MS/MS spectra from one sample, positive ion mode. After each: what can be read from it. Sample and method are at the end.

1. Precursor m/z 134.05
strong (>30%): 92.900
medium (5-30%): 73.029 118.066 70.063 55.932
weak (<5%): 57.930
Likely inorganic or metal-containing ion. A better scan would help confirm this. Estimated probability 0.78. It comes off at 249 s.

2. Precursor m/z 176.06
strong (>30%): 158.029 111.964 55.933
Likely inorganic or metal-containing ion. A better scan would help confirm this. Estimated probability 0.78. It comes off at 252 s.

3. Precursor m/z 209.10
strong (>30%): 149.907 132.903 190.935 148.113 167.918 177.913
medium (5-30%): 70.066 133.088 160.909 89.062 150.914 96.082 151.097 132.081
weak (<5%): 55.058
Likely inorganic or metal-containing ion. A better scan would help confirm this. Estimated probability 0.78. It comes off at 259 s.

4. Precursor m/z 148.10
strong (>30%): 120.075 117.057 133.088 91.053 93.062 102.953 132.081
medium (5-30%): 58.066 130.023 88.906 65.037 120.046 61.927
Likely inorganic or metal-containing ion. A better scan would help confirm this. Estimated probability 0.78. It comes off at 257 s.

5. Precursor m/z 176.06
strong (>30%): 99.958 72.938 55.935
Likely inorganic or metal-containing ion. A better scan would help confirm this. Estimated probability 0.78. It comes off at 246 s.

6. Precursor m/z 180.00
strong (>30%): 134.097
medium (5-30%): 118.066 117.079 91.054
Likely inorganic or metal-containing ion. A better scan would help confirm this. Estimated probability 0.78. It comes off at 256 s.

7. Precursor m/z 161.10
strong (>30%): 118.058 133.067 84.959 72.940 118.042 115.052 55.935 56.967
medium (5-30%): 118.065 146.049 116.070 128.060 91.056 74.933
Likely inorganic or metal-containing ion. A better scan would help confirm this. Estimated probability 0.78. It comes off at 253 s.

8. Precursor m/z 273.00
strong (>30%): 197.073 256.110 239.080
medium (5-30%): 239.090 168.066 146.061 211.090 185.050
Likely inorganic or metal-containing ion. A better scan would help confirm this. Estimated probability 0.78. It comes off at 259 s.

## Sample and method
Species: Mus musculus
MS platform: ABI Sciex 5600 TripleTOF
Sample metadata: material: serum; treatment: none (chow diet); genotype: Ahr knockout (Ahr-/-); chromatography: Reversed phase; ACQUITY UPLC BEH C18 (100 x 2.1mm,1.7um)
Study: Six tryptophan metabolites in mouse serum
